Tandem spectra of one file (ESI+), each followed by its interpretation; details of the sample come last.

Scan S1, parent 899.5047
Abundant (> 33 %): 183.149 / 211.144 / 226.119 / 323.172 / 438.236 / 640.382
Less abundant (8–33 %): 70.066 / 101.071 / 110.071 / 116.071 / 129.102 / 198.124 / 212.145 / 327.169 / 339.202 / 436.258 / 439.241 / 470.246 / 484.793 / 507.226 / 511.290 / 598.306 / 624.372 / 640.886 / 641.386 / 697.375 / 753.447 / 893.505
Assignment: Mass differences fit C6H10O4 to 753.447. Low-mass fragments fit 116.071 C5H10NO2+, 101.071 C4H9N2O+, 70.066 C4H8N+. Formula: undetermined. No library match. Retention 298 s.

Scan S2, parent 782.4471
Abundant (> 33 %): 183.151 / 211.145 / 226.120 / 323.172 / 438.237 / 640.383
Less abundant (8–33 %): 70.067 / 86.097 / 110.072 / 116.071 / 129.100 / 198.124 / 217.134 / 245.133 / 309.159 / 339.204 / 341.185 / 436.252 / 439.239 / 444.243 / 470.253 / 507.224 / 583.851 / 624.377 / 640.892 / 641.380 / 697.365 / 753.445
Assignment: Low-mass fragments fit 116.071 C5H10NO2+, 86.097 C5H12N+, 70.067 C4H8N+. Formula: undetermined. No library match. Retention 300 s.

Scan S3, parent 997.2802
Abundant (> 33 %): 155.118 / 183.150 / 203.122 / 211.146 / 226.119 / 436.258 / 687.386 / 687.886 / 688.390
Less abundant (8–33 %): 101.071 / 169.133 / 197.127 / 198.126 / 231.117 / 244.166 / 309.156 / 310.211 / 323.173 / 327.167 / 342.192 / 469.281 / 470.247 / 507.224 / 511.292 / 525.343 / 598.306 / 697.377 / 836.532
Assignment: Low-mass fragments fit 101.071 C4H9N2O+. Formula: undetermined. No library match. Retention 305 s.

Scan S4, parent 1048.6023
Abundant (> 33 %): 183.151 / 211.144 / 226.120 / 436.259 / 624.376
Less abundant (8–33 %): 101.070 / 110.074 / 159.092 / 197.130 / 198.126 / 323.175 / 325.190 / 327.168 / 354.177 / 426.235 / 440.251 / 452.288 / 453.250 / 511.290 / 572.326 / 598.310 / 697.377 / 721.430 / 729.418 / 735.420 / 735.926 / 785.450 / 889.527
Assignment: Low-mass fragments fit 101.070 C4H9N2O+. Formula: undetermined. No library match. Retention 315 s.

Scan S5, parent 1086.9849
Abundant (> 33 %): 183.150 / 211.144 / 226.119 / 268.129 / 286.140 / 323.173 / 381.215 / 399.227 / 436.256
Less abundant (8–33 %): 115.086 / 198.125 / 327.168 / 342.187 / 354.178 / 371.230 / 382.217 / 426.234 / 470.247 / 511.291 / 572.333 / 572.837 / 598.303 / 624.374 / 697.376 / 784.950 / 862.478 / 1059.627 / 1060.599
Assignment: Low-mass fragments fit 115.086 C5H11N2O+. Formula: undetermined. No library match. Retention 320 s.

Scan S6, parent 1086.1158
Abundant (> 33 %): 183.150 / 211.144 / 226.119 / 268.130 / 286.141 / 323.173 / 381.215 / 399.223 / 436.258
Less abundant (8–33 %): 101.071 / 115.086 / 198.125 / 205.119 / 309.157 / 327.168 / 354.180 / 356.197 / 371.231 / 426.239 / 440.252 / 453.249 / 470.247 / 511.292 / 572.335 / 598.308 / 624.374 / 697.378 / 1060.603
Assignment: Low-mass fragments fit 115.086 C5H11N2O+, 101.071 C4H9N2O+. Formula: undetermined. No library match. Retention 323 s.

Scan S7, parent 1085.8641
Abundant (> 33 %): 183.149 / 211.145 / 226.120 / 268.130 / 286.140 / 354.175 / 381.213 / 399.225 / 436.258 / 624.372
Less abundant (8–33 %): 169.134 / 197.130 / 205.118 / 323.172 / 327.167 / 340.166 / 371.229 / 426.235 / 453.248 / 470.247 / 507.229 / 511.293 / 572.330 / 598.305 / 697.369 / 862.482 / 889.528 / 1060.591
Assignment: Formula: undetermined. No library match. Retention 324 s.

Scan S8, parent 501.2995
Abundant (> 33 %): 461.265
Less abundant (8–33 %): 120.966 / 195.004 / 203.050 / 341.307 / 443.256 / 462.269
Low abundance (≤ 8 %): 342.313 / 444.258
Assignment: Tentative formulas, best first: C26H46O7P+ (score 0.17, explains 100%). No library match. Retention 426 s.

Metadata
Organism or sample type: Homo sapiens
Instrument: maXis
Study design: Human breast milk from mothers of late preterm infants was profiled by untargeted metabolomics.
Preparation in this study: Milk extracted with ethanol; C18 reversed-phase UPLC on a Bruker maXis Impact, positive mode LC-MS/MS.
Clinical group: healthy
Material: breast milk
Extract: ethanol
Method: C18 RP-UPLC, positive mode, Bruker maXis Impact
